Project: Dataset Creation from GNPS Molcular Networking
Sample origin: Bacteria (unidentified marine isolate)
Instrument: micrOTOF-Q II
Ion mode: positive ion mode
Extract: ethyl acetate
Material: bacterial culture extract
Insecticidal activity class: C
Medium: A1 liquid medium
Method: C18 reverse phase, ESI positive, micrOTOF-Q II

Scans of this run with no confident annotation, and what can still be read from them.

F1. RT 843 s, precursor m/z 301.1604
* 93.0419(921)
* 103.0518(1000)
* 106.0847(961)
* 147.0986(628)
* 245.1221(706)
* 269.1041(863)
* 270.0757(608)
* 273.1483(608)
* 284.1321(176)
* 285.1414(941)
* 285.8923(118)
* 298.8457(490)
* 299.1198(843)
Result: Neutral losses: NH3 to 284.1321. Fragments with one fitting formula: 106.0847 C4H12NO2+.

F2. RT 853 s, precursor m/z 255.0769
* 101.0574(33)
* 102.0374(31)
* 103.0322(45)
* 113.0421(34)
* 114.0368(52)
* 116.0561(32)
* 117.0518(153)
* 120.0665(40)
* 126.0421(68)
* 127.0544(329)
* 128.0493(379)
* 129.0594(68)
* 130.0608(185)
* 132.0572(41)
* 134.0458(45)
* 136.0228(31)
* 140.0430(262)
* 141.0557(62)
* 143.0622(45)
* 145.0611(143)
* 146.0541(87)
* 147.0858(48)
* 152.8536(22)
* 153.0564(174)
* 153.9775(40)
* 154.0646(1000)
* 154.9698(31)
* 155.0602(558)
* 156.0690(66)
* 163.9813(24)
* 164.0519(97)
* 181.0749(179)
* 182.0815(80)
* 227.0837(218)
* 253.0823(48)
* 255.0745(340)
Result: Neutral losses: C2H2O3 to 181.0749.

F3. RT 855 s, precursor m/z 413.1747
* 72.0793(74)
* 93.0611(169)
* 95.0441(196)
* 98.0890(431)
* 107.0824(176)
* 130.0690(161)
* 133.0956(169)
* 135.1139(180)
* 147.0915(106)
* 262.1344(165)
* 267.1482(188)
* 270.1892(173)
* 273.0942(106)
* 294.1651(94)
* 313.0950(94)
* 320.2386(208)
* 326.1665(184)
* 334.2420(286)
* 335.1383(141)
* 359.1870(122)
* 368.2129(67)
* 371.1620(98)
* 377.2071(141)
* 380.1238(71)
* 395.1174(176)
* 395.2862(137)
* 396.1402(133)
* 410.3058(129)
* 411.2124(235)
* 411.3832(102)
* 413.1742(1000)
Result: Neutral losses: C2H2O to 371.1620. Fragments with one fitting formula: 72.0793 C4H10N+.

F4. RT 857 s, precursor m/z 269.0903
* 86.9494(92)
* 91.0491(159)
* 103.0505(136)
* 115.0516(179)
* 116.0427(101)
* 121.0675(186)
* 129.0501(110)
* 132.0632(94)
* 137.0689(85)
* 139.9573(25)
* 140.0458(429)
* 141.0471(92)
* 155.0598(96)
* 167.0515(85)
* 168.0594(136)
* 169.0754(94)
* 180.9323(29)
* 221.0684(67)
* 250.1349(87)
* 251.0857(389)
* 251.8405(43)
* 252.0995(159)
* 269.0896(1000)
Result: Composition C15H13N2O3+; not identified further. This scan alone may not settle the call.

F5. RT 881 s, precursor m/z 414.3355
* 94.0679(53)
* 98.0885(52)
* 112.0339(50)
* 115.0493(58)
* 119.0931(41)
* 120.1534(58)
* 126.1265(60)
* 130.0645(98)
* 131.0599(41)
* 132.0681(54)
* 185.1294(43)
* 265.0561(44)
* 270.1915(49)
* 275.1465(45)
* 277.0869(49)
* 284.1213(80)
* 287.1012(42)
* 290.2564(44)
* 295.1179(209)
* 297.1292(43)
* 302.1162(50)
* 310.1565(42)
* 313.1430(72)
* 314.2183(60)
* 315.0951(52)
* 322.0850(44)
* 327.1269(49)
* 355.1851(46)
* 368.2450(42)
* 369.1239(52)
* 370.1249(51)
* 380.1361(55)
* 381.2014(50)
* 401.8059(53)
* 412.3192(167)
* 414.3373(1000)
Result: Tentative composition C27H44NO2+. This scan alone may not settle the call.

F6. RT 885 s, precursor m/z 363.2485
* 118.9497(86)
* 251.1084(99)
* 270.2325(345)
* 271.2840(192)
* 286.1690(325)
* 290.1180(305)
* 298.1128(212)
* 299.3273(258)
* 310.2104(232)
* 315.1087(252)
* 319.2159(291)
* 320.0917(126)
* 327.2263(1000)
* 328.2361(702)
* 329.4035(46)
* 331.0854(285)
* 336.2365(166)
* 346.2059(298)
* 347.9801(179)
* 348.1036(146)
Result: Tentative composition C22H35O4+. This scan alone may not settle the call.

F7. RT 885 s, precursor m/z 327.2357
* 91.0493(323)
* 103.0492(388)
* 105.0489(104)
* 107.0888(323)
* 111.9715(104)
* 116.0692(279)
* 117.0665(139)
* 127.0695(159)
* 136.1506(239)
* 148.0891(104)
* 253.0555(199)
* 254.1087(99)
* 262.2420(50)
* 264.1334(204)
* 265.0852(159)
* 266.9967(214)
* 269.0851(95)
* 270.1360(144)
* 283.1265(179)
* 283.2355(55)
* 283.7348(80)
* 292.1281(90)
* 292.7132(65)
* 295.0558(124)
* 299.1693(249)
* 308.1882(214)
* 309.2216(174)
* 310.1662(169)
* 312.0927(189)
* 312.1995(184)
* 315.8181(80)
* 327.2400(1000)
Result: Neutral losses: H2O to 309.2216. Fragments with one fitting formula: 116.0692 C5H10NO2+.

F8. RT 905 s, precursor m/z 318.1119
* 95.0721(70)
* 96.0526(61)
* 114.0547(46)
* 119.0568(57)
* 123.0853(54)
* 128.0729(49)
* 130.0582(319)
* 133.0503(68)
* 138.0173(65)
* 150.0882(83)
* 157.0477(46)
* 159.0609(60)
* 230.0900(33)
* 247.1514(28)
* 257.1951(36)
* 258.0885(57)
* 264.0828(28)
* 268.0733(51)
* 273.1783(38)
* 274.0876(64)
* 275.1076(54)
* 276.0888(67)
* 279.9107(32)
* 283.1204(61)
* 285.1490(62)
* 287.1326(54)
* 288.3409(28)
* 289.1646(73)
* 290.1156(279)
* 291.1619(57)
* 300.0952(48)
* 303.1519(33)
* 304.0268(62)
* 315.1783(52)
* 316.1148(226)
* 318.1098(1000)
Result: Neutral losses: CO to 290.1156, C2H4O2 to 258.0885.
